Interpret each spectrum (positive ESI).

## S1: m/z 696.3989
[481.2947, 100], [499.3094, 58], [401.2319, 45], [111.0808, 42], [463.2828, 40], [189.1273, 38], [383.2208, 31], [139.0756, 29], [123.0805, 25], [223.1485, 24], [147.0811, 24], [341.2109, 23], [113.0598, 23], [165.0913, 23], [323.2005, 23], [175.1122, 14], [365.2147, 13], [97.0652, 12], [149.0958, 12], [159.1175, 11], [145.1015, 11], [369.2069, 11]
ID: The ion is C36H58NO12+. Likely class: Steroids and steroid derivatives. Observed at 3.2 min.
Annotated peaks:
97.0652: C6H9O+
111.0808: C7H11O+
113.0598: C6H9O2+
123.0805: C8H11O+
139.0756: C8H11O2+
145.1015: C11H13+
147.0811: C10H11O+
149.0958: C10H13O+
159.1175: C12H15+
165.0913: C10H13O2+
175.1122: C12H15O+
189.1273: C13H17O+
223.1485: C17H19+
323.2005: C22H27O2+
341.2109: C22H29O3+
365.2147: C27H27N+•
369.2069: C23H29O4+
383.2208: C24H31O4+
401.2319: C24H33O5+
499.3094: C33H41NO3+•

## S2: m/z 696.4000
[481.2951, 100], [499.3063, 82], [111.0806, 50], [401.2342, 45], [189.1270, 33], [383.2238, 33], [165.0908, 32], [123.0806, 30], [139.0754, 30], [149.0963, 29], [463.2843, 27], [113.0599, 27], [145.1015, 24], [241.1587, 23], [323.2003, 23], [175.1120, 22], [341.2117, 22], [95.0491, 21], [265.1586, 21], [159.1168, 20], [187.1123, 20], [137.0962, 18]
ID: The ion is C36H58NO12+. Observed at 3.2 min.
Annotated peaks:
95.0491: C6H7O+
111.0806: C7H11O+
113.0599: C6H9O2+
123.0806: C8H11O+
137.0962: C9H13O+
139.0754: C8H11O2+
145.1015: C11H13+
149.0963: C10H13O+
159.1168: C12H15+
165.0908: C10H13O2+
175.1120: C12H15O+
187.1123: C13H15O+
189.1270: C13H17O+
241.1587: C17H21O+
265.1586: C19H21O+
323.2003: C22H27O2+
341.2117: C22H29O3+
499.3063: C30H43O6+

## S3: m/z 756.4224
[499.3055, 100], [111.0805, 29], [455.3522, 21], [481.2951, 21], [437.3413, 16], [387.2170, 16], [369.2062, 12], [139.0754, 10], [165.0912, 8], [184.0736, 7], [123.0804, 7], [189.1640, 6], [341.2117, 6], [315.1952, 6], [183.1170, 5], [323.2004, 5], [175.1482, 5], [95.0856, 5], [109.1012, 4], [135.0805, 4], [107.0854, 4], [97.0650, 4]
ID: Fragments with one fitting formula: 123.0804 C8H11O+, 111.0805 C7H11O+. Tentative formulas, best first: C44H58N3O8+ (score 0.08, explains 100%). Observed at 3.2 min.

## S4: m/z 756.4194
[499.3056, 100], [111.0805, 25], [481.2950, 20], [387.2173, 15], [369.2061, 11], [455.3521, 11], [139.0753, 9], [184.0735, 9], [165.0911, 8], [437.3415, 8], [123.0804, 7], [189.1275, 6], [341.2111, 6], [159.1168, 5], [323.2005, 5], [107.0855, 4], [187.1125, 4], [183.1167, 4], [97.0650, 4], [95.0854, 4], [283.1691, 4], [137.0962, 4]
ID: Likely formula C38H58O14 ([M+NH4]+, ion C38H62NO14+). Observed at 3.2 min.
Annotated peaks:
95.0854: C7H11+
97.0650: C6H9O+
107.0855: C8H11+
111.0805: C7H11O+
123.0804: C8H11O+
137.0962: C9H13O+
139.0753: C8H11O2+
159.1168: C12H15+
165.0911: C10H13O2+
183.1167: C14H15+
187.1125: C13H15O+
189.1275: C13H17O+
283.1691: C19H23O2+
323.2005: C22H27O2+
341.2111: C22H29O3+
369.2061: C23H29O4+
387.2173: C23H31O5+
437.3415: C30H45O2+
455.3521: C30H47O3+
499.3056: C30H43O6+
Chance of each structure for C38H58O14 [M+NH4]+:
10% CC(=O)OC(C)(C)C=CC(=O)C(C)(O)C1C(O)CC2(C)C3C(O)C=C4C(CC(OC5OC(CO)C(O)C(O)C5O)C(O)C4(C)C)C3(C)C(=O)CC12C (in silico)
90% other

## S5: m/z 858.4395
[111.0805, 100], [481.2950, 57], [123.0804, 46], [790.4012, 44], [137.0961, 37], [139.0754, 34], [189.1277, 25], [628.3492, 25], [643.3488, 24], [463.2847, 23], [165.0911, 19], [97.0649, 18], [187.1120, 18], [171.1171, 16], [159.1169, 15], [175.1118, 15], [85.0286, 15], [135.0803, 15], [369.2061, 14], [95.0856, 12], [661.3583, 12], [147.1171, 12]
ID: Fragments with one fitting formula: 171.1171 C13H15+, 159.1169 C12H15+, 147.1171 C11H15+, 137.0961 C9H13O+, 135.0803 C9H11O+, 123.0804 C8H11O+, 111.0805 C7H11O+, 97.0649 C6H9O+, 95.0856 C7H11+, 85.0286 C4H5O2+. Observed at 3.2 min.

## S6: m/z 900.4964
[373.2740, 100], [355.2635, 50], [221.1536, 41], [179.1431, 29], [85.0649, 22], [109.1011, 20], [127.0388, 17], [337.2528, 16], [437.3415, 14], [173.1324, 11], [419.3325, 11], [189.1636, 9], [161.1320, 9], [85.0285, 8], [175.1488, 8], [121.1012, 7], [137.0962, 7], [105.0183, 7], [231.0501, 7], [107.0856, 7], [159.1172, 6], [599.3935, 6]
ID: Likely formula C45H70O17 ([M+NH4]+, ion C45H74NO17+). Observed at 3.3 min.
Annotated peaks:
85.0285: C4H5O2+
85.0649: C5H9O+
105.0183: C3H5O4+
107.0856: C8H11+
109.1011: C8H13+
121.1012: C9H13+
127.0388: C6H7O3+
137.0962: C9H13O+
159.1172: C12H15+
161.1320: C12H17+
173.1324: C13H17+
175.1488: C13H19+
179.1431: C12H19O+
189.1636: C14H21+
221.1536: C14H21O2+
231.0501: C9H11O7+
337.2528: C24H33O+
355.2635: C24H35O2+
373.2740: C24H37O3+
419.3325: C30H43O+
437.3415: C30H45O2+
599.3935: C36H55O7+

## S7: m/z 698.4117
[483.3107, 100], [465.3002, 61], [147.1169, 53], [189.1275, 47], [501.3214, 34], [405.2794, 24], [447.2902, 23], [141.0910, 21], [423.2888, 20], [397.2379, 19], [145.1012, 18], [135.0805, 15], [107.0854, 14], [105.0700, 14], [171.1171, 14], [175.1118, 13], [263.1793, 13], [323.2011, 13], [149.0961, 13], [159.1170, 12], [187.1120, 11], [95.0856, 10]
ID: The ion is C36H60NO12+. Observed at 3.3 min.
Annotated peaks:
95.0856: C7H11+
105.0700: C8H9+
107.0854: C8H11+
135.0805: C9H11O+
141.0910: C8H13O2+
145.1012: C11H13+
147.1169: C11H15+
149.0961: C10H13O+
159.1170: C12H15+
171.1171: C13H15+
175.1118: C12H15O+
187.1120: C13H15O+
189.1275: C13H17O+
263.1793: C20H23+
323.2011: C22H27O2+
501.3214: C30H45O6+

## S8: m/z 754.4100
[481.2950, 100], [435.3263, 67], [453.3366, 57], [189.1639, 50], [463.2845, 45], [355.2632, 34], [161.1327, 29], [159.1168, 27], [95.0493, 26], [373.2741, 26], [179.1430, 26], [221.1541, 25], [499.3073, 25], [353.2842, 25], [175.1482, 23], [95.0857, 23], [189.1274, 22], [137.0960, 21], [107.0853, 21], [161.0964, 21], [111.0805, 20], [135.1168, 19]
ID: Fragments with one fitting formula: 161.1327 C12H17+, 159.1168 C12H15+, 137.0960 C9H13O+, 135.1168 C10H15+, 111.0805 C7H11O+, 107.0853 C8H11+, 95.0857 C7H11+, 95.0493 C6H7O+. Tentative formulas, best first: C49H56NO6+ (score 0.27, explains 100%). Observed at 3.3 min.

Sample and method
Source: Cucumis melo
MS platform: Q Exactive
Sample metadata: material: root, start section; time: 5 days
Project: bacterized roots
MassIVE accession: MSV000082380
